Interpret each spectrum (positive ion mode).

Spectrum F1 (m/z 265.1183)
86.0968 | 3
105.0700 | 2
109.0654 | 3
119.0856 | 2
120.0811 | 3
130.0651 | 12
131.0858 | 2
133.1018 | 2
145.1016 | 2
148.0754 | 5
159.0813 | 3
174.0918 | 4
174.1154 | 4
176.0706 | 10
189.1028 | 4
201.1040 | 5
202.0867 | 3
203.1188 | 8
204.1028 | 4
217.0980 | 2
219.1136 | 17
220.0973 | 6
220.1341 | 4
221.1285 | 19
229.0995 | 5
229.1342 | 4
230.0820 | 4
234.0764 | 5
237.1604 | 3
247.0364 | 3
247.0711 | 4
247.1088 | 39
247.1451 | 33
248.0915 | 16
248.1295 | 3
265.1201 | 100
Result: Ion formula C13H17N2O4+; adduct and structure open. It comes off at 2.8 min.

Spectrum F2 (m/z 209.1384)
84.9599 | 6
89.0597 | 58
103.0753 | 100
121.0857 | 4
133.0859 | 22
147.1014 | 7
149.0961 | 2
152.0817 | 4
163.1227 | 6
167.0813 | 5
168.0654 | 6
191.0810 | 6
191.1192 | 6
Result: Likely COCCOCCOCCOCCO (C9H20O5, [M+H]+). Class: Organooxygen compounds. Confidence 0.81. It comes off at 2.8 min.
Peaks: 147.1014: C7H15O3+ (*CCOCCOCCOC); 133.0859: C6H13O3+ loss of C3H8O2; 103.0753: C5H11O2+ (*CCOCCOC); 89.0597: C4H9O2+
Candidates for C9H20O5 [M+H]+, with the chance of each: COCCOCCOCCOCCO, p=81%; something else, p=19%

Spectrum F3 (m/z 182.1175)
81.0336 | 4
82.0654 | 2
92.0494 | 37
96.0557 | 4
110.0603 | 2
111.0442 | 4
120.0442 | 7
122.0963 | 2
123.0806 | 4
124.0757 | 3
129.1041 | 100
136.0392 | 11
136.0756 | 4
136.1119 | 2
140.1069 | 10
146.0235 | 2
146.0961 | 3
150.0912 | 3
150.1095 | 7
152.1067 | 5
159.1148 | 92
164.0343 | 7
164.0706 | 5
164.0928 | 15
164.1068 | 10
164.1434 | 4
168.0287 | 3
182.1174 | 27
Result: Best ion formula, uncertain: C10H16NO2+. Much of the strong signal is not assigned to this ion. It comes off at 2.8 min.

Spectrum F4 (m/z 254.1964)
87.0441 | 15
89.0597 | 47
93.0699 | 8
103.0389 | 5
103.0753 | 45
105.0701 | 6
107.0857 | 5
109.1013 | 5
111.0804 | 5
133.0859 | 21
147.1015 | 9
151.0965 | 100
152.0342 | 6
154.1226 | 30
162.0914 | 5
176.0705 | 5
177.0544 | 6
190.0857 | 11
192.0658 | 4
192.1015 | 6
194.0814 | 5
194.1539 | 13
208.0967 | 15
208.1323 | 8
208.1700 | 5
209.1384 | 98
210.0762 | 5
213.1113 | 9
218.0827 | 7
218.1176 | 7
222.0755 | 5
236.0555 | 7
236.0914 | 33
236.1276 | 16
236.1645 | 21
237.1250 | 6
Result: Best ion formula, uncertain: C11H28NO5+. Confidence 0.88. It comes off at 2.8 min.
Peaks: 209.1384: C9H21O5+ loss of C2H7N; 154.1226: C9H16NO+; 151.0965: C6H15O4+; 133.0859: C6H13O3+; 111.0804: C7H11O+; 109.1013: C8H13+; 107.0857: C8H11+; 105.0701: C8H9+; 103.0753: C5H11O2+; 103.0389: C4H7O3+; 93.0699: C7H9+; 89.0597: C4H9O2+; 87.0441: C4H7O2+

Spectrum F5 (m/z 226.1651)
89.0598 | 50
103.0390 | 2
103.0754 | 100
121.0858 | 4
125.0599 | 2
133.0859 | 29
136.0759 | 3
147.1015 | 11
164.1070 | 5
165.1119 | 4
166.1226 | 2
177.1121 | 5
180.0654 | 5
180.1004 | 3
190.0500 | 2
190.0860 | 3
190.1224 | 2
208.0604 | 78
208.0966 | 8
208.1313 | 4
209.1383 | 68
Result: Tentatively COCCOCCOCCOCCO (C9H20O5, [M+NH4]+). Class: Organooxygen compounds. Confidence 0.70. It comes off at 2.8 min.
Peaks: 209.1383: C9H21O5+ loss of NH3; 177.1121: C8H17O4+ loss of CH7NO; 165.1119: C7H17O4+ loss of C2H7NO; 147.1015: C7H15O3+ loss of C2H9NO2; 133.0859: C6H13O3+ loss of C3H11NO2; 103.0754: C5H11O2+; 89.0598: C4H9O2+
Candidates for C9H20O5 [M+NH4]+, with the chance of each: COCCOCCOCCOCCO, p=70%; something else, p=30%

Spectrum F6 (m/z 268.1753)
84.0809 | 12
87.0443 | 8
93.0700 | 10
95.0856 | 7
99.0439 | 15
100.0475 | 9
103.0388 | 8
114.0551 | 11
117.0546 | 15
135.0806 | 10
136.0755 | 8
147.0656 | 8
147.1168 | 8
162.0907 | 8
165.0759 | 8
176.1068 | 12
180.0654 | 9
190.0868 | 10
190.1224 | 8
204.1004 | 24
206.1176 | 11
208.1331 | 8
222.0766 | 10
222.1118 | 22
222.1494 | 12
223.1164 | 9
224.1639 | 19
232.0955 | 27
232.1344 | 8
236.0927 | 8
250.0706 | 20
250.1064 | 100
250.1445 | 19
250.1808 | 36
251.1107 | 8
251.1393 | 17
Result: Ion formula C11H26NO6+; adduct and structure open. A better scan would help confirm this. It comes off at 2.9 min.

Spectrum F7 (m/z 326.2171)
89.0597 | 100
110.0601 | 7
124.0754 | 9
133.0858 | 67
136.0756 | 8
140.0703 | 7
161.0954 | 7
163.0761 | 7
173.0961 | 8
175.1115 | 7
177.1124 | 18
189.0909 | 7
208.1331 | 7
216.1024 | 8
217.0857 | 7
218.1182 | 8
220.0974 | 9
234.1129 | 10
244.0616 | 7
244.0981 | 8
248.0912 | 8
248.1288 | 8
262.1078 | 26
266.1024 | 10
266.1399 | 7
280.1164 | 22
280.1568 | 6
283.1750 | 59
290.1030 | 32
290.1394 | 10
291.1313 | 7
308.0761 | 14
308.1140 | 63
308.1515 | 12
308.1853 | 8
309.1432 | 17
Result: Best ion formula, uncertain: C14H32NO7+. Confidence 0.53. It comes off at 2.9 min.
Peaks: 283.1750: C12H27O7+ loss of C2H5N; 208.1331: C12H18NO2+; 177.1124: C8H17O4+; 175.1115: C12H15O+; 173.0961: C12H13O+; 163.0761: C10H11O2+; 161.0954: C11H13O+; 140.0703: C7H10NO2+; 136.0756: C8H10NO+; 133.0858: C6H13O3+; 124.0754: C7H10NO+; 110.0601: C6H8NO+; 89.0597: C4H9O2+

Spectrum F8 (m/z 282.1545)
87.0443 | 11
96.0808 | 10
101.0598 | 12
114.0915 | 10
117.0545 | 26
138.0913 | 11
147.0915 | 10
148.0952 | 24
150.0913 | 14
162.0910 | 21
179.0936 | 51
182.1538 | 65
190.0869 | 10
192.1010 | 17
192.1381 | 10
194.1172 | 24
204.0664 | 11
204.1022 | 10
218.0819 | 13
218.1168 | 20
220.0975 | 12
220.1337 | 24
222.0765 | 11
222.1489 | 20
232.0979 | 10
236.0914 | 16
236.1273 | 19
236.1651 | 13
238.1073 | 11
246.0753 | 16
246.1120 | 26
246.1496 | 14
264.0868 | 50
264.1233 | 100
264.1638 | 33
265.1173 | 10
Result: By mass alone: 147.0915 C9H11N2+, 117.0545 C5H9O3+, 114.0915 C6H12NO+, 101.0598 C5H9O2+, 87.0443 C4H7O2+. Formula: undetermined. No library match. It comes off at 2.9 min.

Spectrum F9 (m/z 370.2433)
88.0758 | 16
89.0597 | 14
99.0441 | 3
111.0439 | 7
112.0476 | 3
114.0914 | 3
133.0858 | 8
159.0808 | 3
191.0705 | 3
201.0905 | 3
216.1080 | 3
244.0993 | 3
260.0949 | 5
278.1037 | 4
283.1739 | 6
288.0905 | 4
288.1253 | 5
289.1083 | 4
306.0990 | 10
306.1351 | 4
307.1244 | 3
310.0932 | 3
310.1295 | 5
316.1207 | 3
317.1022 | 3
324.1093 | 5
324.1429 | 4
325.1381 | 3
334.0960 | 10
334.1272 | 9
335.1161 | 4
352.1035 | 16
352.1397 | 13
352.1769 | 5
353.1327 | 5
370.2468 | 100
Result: By mass alone: 133.0858 C6H13O3+, 114.0914 C6H12NO+, 111.0439 C6H7O2+, 99.0441 C5H7O2+, 89.0597 C4H9O2+, 88.0758 C4H10NO+. Formula: undetermined. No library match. It comes off at 2.9 min.

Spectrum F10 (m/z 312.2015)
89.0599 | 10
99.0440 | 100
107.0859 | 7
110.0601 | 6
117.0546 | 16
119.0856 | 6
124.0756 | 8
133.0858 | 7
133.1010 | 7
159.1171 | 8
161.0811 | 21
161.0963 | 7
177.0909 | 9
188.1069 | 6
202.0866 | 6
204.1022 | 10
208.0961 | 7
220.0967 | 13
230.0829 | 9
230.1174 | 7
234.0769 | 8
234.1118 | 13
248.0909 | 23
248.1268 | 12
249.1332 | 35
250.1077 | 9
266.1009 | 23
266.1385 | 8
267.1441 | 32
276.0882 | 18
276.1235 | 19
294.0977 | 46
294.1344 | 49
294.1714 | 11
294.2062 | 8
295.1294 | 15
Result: Precursor loses C2H7N to 267.1441. By mass alone: 133.0858 C6H13O3+, 110.0601 C6H8NO+, 107.0859 C8H11+, 99.0440 C5H7O2+, 89.0599 C4H9O2+. Formula: undetermined. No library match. It comes off at 3.0 min.

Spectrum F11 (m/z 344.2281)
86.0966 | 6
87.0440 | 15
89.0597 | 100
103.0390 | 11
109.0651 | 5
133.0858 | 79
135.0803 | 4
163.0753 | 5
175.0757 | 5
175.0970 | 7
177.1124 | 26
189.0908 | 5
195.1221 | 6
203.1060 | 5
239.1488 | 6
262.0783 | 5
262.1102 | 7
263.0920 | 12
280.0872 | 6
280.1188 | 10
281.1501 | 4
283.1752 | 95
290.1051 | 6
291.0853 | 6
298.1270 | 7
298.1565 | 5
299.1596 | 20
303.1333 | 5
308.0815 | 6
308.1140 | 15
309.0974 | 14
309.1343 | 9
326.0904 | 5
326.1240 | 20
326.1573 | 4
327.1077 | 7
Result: Likely heptaethylene glycol, OCCOCCOCCOCCOCCOCCOCCO (C14H30O8, [M+NH4]+). Class: Organooxygen compounds. Confidence 0.74. It comes off at 3.0 min.
Peaks: 283.1752: C12H27O7+ (*OCCOCCOCCOCCOCCOCCO); 239.1488: C10H23O6+ (*OCCOCCOCCOCCOCCO); 195.1221: C8H19O5+ (*OCCOCCOCCOCCO); 189.0908: C12H13O2+; 177.1124: C8H17O4+ (*CCOCCOCCOCCO); 175.0970: C8H15O4+; 175.0757: C11H11O2+; 163.0753: C10H11O2+; 135.0803: C9H11O+; 133.0858: C6H13O3+ (*CCOCCOCCO); 109.0651: C7H9O+; 103.0390: C4H7O3+; 89.0597: C4H9O2+ (*CCOCCO); 87.0440: C4H7O2+
Candidates for C14H30O8 [M+NH4]+, with the chance of each: heptaethylene glycol, OCCOCCOCCOCCOCCOCCOCCO, p=74%; something else, p=26%

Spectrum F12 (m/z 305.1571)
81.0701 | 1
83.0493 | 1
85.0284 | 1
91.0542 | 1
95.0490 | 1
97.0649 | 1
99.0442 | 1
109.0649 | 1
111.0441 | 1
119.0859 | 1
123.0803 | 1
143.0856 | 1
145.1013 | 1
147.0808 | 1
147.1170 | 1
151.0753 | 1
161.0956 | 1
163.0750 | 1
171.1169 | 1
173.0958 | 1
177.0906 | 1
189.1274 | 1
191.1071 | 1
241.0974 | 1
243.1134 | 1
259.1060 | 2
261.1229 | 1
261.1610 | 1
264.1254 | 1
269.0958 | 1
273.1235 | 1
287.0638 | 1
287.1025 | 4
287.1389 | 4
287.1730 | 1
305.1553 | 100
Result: Ion formula C12H26NaO7+; adduct and structure open. Another ion of the same compound would help confirm this. It comes off at 3.0 min.

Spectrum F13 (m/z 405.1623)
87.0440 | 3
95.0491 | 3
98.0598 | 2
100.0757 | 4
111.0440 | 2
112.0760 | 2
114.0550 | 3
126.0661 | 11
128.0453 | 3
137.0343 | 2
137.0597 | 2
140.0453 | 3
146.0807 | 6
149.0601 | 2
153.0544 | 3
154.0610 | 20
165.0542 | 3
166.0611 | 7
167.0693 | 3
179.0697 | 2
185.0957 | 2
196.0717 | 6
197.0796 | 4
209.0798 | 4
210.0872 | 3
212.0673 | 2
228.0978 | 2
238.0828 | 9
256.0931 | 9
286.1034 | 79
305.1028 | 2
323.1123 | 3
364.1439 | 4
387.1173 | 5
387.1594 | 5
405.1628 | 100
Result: By mass alone: 154.0610 C6H8N3O2+, 146.0807 C6H12NO3+, 126.0661 C5H8N3O+. Formula: undetermined. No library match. It comes off at 3.0 min.

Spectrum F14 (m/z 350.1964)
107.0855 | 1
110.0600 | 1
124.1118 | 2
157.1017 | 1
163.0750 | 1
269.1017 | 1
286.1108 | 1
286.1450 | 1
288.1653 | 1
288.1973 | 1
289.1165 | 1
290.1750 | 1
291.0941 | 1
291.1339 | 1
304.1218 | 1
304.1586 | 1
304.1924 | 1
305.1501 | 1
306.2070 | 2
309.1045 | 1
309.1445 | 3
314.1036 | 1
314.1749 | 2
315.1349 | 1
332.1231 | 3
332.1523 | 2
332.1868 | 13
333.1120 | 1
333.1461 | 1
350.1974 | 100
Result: Precursor loses 2 H2O to 314.1749, CO2 to 306.2070. By mass alone: 124.1118 C8H14N+. Formula: undetermined. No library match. It comes off at 3.0 min.

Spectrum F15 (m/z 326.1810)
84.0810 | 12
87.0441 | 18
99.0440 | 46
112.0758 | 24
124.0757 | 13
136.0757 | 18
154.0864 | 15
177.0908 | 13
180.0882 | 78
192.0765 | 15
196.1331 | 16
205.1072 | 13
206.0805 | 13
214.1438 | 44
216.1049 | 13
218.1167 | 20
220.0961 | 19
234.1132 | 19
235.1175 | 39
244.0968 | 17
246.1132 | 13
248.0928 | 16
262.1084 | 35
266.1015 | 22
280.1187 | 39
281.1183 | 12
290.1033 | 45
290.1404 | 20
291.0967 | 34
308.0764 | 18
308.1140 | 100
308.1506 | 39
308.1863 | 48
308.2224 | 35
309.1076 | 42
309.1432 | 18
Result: Best ion formula, uncertain: C13H28NO8+. The call may need more than this one scan. It comes off at 3.1 min.

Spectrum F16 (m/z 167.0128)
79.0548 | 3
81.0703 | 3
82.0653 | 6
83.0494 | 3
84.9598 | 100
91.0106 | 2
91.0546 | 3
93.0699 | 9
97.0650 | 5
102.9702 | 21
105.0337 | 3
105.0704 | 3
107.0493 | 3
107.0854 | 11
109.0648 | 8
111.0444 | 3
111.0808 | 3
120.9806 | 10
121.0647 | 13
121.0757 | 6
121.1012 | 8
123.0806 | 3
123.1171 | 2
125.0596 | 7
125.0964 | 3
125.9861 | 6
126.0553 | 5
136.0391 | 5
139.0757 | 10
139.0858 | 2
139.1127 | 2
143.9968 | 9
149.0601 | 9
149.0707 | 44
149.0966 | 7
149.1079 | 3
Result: Likely calcium adduct ion: CaC5H7N2O2+. A better scan would help confirm this. Confidence 0.82. It comes off at 3.1 min.

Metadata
Source given for the study: environmental samples
Instrument: Q Exactive
Preparation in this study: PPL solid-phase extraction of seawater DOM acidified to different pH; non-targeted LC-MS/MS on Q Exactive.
Study design: Ocean dissolved organic matter (DOM) from a coastal pier was extracted on PPL sorbent at different sample pH values to optimize extraction. Duplicate extractions at pH 3 to 6 are compared, with blanks included.
Treatment: sample pH 5 before extraction
Setting: coastal pier, seawater
Material: seawater dissolved organic matter
Extract: PPL solid-phase extraction at pH 5
Data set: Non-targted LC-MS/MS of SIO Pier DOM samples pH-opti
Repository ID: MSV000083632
